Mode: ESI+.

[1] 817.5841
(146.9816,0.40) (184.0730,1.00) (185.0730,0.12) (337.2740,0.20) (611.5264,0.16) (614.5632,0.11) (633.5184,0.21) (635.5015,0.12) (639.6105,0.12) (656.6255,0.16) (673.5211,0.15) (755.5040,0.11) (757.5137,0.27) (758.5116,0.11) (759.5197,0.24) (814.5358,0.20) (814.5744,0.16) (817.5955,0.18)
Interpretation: Tentative composition C47H82N2O7P+. Another ion of the same compound would help confirm this. Estimated probability 0.62. Retention 13.8 min.
Annotated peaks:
m/z 184.0730 C5H15NO4P+
m/z 639.6105 C44H79O2+ (C3H3N2O5P lost)
m/z 755.5040 C44H72N2O6P+ (C3H10O lost)
m/z 757.5137 C45H74O7P+ (C2H8N2 lost)
m/z 758.5116 C44H73NO7P+ (C3H9N lost)

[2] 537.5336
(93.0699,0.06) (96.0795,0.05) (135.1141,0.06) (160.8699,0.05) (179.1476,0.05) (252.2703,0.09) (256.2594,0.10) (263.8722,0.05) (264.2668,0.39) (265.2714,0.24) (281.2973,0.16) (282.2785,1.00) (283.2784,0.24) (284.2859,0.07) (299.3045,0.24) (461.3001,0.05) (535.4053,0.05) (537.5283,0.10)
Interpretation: Tentative composition C34H69N2O2+. Estimated probability 0.63. Retention 14.0 min.
Annotated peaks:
m/z 93.0699 C7H9+
m/z 96.0795 C6H10N+
m/z 135.1141 C5H15N2O2+
m/z 252.2703 C17H34N+
m/z 264.2668 C18H34N+
m/z 281.2973 C18H37N2+
m/z 282.2785 C18H36NO+
m/z 299.3045 C18H39N2O+
Structure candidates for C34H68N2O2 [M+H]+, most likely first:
33% N-[2-(hexadecanoylamino)ethyl]hexadecanamide, CCCCCCCCCCCCCCCC(=O)NCCNC(=O)CCCCCCCCCCCCCCC
4% N-(2-aminoethyl)-N-hexadecanoylhexadecanamide, CCCCCCCCCCCCCCCC(=O)N(CCN)C(=O)CCCCCCCCCCCCCCC
63% not listed

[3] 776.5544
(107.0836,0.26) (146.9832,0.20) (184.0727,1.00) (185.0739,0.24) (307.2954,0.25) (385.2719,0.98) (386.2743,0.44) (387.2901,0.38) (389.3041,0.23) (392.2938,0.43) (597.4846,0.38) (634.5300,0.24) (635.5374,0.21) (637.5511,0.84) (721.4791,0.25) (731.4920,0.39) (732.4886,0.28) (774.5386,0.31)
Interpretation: Tentative composition C45H79NO7P+. Class: Glycerophospholipids. Estimated probability 0.76. Retention 13.8 min.
Annotated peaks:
m/z 146.9832 C4H4O4P+
m/z 184.0727 C5H15NO4P+
m/z 387.2901 C25H39O3+
m/z 389.3041 C25H41O3+
m/z 634.5300 C39H73NO3P+ (C6H6O4 lost)
m/z 732.4886 C42H71NO7P+ (C3H8 lost)

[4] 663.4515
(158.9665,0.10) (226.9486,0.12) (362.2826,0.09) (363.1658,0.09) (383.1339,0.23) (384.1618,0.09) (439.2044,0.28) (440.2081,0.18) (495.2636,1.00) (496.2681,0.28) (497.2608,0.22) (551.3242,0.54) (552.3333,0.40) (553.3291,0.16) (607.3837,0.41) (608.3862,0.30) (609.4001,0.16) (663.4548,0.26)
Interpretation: [M+H]+ of C42H63O4P, probably Tris(2,4-di-tert-butylphenyl)phosphate, CC(C)(C)c1ccc(OP(=O)(Oc2ccc(C(C)(C)C)cc2C(C)(C)C)Oc2ccc(C(C)(C)C)cc2C(C)(C)C)c(C(C)(C)C)c1. Class: Organic phosphoric acids and derivatives. Estimated probability 0.79. Retention 14.8 min.
Annotated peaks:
m/z 439.2044 C26H32O4P+
m/z 495.2636 C30H40O4P+ (C12H24 lost)
m/z 551.3242 C34H48O4P+ (C8H16 lost)
m/z 609.4001 C38H58O4P+ (C4H6 lost)
m/z 663.4548 C42H64O4P+ precursor
Structure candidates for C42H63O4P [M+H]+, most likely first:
79% Tris(2,4-di-tert-butylphenyl)phosphate, CC(C)(C)c1ccc(OP(=O)(Oc2ccc(C(C)(C)C)cc2C(C)(C)C)Oc2ccc(C(C)(C)C)cc2C(C)(C)C)c(C(C)(C)C)c1
21% not listed

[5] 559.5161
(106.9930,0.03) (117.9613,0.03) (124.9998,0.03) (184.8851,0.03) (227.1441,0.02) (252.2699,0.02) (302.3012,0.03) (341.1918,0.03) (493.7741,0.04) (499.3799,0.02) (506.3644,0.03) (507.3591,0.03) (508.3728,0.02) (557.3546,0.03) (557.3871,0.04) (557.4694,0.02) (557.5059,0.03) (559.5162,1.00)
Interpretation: Tentative composition C34H68N2NaO2+. Another ion of the same compound would help confirm this. Retention 14.0 min.

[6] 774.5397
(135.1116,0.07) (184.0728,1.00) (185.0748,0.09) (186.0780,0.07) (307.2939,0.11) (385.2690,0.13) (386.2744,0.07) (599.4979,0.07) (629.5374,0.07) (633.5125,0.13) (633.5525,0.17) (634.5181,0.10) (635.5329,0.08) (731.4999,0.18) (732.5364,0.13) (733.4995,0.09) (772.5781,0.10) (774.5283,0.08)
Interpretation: Tentative composition C45H77NO7P+. Retention 14.0 min.
Annotated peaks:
m/z 184.0728 C5H15NO4P+
m/z 731.4999 C43H72O7P+ (C2H5N lost)
m/z 732.5364 C43H75NO6P+ (C2H2O lost)

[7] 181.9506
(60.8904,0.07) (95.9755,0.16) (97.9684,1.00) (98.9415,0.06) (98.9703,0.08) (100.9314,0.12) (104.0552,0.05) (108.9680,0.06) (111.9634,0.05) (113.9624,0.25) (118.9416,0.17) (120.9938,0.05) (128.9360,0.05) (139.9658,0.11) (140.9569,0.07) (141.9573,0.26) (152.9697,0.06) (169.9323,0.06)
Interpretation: Likely inorganic or metal-containing ion. Estimated probability 0.80. Retention 16.8 min.

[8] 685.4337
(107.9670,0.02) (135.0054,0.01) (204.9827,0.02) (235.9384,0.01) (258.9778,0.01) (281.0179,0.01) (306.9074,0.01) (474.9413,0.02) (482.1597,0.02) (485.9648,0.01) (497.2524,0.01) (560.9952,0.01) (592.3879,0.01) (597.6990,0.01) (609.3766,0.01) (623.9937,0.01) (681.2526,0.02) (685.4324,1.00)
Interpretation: Ion formula C42H63NaO4P+; adduct and structure open. Another ion of the same compound would help confirm this. Retention 14.8 min.

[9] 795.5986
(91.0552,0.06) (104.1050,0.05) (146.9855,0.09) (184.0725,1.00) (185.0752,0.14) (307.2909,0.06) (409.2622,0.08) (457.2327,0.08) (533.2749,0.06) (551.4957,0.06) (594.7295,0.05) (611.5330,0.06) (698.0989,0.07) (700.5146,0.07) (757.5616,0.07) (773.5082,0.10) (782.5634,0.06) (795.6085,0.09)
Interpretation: Likely the lipid SM 40:5;O3 (C45H83N2O7P, [M+H]+). Estimated probability 0.76. Retention 14.0 min.
Annotated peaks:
m/z 91.0552 C7H7+
m/z 146.9855 C4H4O4P+
m/z 184.0725 C5H15NO4P+
m/z 457.2327 C23H38O7P+
m/z 795.6085 C45H84N2O7P+ precursor

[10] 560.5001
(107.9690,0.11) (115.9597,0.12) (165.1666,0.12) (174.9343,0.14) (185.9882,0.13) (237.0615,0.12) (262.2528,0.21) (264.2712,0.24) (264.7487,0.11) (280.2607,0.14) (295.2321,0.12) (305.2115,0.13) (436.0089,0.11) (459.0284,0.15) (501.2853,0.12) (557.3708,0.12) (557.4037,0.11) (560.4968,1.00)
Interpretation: Tentative composition C36H66NO3+. A better scan would help confirm this. Retention 13.8 min.

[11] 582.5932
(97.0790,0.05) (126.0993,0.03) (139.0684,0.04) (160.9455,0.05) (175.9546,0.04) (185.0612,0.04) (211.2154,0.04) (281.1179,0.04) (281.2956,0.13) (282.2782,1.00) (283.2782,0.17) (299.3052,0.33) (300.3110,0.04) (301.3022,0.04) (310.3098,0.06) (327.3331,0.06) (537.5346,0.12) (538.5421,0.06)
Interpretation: Tentatively N-[2-(hexadecanoylamino)ethyl]octadecanamide, CCCCCCCCCCCCCCCCCC(=O)NCCNC(=O)CCCCCCCCCCCCCCC or a related isomer (C36H72N2O2, [M+NH4]+). A better scan would help confirm this. Estimated probability 0.67. Retention 14.1 min.
Annotated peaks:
m/z 281.2956 C18H37N2+
m/z 282.2782 C18H36NO+
m/z 299.3052 C18H39N2O+
m/z 310.3098 C20H40NO+
m/z 537.5346 C34H69N2O2+ (C2H7N lost)
Structure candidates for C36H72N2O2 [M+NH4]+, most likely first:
67% N-[2-(hexadecanoylamino)ethyl]octadecanamide, CCCCCCCCCCCCCCCCCC(=O)NCCNC(=O)CCCCCCCCCCCCCCC
33% not listed

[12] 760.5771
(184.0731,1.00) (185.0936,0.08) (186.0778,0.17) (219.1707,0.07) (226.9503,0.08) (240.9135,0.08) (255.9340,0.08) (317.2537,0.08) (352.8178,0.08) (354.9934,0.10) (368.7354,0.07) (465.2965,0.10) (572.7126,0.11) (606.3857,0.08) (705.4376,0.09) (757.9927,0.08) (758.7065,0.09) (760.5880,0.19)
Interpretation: Tentatively the lipid PC 34:1 (C42H82NO8P, [M+H]+). Estimated probability 0.59. Retention 14.5 min.
Annotated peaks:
m/z 184.0731 C5H15NO4P+
m/z 185.0936 C6H18O4P+
m/z 465.2965 C23H46O7P+
m/z 760.5880 C42H83NO8P+ precursor

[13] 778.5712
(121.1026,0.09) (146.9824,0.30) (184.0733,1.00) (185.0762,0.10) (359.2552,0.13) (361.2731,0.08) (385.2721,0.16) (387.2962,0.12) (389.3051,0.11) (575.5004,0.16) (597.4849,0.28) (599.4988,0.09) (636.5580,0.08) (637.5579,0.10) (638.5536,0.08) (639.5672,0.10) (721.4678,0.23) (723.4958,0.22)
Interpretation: Tentative composition C45H81NO7P+. Class: Glycerophospholipids. Estimated probability 0.76. Retention 13.9 min.
Annotated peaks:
m/z 121.1026 C9H13+
m/z 146.9824 C4H4O4P+
m/z 184.0733 C5H15NO4P+
m/z 359.2552 C23H35O3+
m/z 361.2731 C23H37O3+
m/z 389.3051 C25H41O3+
m/z 637.5579 C43H73O3+ (C2H8NO4P lost)

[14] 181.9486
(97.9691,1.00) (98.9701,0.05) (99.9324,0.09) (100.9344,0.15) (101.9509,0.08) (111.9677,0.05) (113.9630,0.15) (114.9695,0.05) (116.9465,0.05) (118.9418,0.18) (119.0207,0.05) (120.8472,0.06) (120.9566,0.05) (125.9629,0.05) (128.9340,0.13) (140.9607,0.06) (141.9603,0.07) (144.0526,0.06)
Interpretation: Likely inorganic or metal-containing ion. A better scan would help confirm this. Estimated probability 0.78. Retention 16.9 min.

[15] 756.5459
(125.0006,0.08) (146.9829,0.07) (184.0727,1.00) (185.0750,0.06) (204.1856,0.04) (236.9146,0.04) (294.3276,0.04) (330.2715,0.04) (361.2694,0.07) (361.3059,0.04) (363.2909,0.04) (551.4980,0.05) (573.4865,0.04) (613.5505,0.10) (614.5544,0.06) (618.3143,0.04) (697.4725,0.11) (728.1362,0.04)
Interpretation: Likely the lipid PC 34:3 (C42H78NO8P, [M+H]+). Estimated probability 0.71. Retention 14.2 min.
Annotated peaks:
m/z 125.0006 C2H6O4P+
m/z 146.9829 C4H4O4P+
m/z 184.0727 C5H15NO4P+
m/z 573.4865 C37H65O4+ (C5H14NO4P lost)
m/z 697.4725 C39H70O8P+ (C3H9N lost)

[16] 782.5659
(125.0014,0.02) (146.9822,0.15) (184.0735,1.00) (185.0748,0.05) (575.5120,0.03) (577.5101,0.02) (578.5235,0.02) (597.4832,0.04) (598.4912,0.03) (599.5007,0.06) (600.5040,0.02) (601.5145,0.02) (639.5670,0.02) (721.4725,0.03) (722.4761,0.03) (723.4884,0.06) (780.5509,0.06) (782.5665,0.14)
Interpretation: Tentative composition C44H81NO8P+. Class: Glycerophospholipids. Estimated probability 0.70. Retention 14.0 min.
Annotated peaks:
m/z 184.0735 C5H15NO4P+
m/z 723.4884 C41H72O8P+ (C3H9N lost)
m/z 782.5665 C44H81NO8P+ precursor

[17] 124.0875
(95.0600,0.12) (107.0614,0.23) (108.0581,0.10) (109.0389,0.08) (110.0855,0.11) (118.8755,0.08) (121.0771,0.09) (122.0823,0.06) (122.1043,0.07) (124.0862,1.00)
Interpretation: Ion formula C6H10N3+; adduct and structure open. A better scan would help confirm this. Retention 16.3 min.

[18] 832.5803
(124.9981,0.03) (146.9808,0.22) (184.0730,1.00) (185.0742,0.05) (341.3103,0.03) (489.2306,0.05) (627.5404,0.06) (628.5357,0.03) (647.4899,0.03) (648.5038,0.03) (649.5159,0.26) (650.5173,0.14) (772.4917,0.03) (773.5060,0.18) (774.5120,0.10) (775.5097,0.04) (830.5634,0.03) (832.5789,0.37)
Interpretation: Tentative composition C46H84NNaO8P+. Class: Glycerophospholipids. Estimated probability 0.61. Retention 13.9 min.
Annotated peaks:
m/z 146.9808 C2H5NaO4P+
m/z 773.5060 C43H75NaO8P+ (C3H9N lost)
m/z 774.5120 C42H74NNaO8P+ (C4H10 lost)
m/z 832.5789 C46H84NNaO8P+ precursor

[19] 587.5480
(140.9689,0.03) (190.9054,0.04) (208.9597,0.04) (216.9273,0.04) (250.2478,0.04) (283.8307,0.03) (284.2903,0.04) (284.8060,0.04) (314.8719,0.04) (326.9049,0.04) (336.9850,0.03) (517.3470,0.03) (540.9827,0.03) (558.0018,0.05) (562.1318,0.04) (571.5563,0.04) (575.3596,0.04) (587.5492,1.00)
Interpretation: Tentative composition C36H72N2NaO2+. Another ion of the same compound would help confirm this. Retention 14.4 min.

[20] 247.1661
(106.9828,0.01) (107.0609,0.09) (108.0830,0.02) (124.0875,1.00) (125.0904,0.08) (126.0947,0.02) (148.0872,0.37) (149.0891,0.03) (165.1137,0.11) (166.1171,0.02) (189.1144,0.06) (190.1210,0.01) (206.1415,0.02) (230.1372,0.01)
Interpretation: Tentative composition C12H19N6+. Estimated probability 0.74. Retention 16.3 min.
Annotated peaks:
m/z 107.0609 C6H7N2+ (C6H12N4 lost)
m/z 124.0875 C6H10N3+ (C6H9N3 lost)
m/z 148.0872 C8H10N3+ (C4H9N3 lost)
m/z 165.1137 C8H13N4+ (C4H6N2 lost)
m/z 189.1144 C10H13N4+ (C2H6N2 lost)

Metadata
Organism or sample type: Mus musculus
Mass spectrometer: maXis
Preparation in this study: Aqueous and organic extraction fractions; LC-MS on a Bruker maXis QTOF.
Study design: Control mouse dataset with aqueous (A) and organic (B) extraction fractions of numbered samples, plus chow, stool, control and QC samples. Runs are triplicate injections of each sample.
This injection: extract: aqueous
Title: Mouse dataset
Repository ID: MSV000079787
